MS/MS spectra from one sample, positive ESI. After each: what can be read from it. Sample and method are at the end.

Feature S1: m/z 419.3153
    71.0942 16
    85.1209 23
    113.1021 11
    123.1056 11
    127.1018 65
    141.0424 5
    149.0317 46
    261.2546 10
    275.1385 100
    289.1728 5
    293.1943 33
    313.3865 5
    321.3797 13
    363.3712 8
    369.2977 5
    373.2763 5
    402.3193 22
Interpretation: Best ion formula, uncertain: C26H43O4+. This scan alone may not settle the call. Some main peaks are unassigned, so the spectrum may be mixed. RT 42.0 min.

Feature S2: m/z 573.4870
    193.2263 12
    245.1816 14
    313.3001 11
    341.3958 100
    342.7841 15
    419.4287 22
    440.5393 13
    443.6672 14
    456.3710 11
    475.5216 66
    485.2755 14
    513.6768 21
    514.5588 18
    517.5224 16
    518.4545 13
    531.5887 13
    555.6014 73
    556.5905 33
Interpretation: Best ion formula, uncertain: C37H65O4+. This scan alone may not settle the call. Some main peaks are unassigned, so the spectrum may be mixed. RT 42.1 min.

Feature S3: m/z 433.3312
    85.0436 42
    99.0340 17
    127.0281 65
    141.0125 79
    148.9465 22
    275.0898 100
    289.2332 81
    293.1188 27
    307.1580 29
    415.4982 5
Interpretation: Best ion formula, uncertain: C27H45O4+. This ion alone may not settle the call. Some main peaks are unassigned, so the spectrum may be mixed. RT 42.1 min.

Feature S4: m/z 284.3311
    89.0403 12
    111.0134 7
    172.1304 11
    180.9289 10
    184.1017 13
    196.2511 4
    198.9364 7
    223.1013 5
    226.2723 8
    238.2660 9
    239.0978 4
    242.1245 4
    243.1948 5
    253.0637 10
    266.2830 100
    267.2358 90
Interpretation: Best ion formula, uncertain: C19H42N+. Some main peaks are unassigned, so the spectrum may be mixed. RT 42.1 min.

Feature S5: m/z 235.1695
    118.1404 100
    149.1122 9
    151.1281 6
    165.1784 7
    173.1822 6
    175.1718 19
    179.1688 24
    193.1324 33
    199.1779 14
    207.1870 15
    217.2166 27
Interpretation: Best ion formula, uncertain: C15H23O2+. This scan alone may not settle the call. Some main peaks are unassigned, so the spectrum may be mixed. RT 42.2 min.

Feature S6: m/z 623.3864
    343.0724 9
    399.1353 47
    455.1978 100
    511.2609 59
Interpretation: Tentative formulas, best first: C38H56O5P+ (77% of fragment height). RT 42.2 min.

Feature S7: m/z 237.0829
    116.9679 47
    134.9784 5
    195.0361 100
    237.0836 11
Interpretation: Probably not a sample metabolite as such: calcium adduct ion, CaC8H21O3S+. Confidence 0.93. RT 42.3 min.

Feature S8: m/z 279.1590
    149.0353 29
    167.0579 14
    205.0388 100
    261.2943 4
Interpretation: Composition C16H23O4+; not identified further. This scan alone may not settle the call. Some main peaks are unassigned, so the spectrum may be mixed. RT 42.6 min.

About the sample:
Organism: Homo sapiens
Acquired on: LTQ Orbitrap Velos
Time: 12 h
Treatment: icMERS-CoV infection
Method: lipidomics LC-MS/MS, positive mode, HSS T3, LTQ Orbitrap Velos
Material: primary lung fibroblasts
Data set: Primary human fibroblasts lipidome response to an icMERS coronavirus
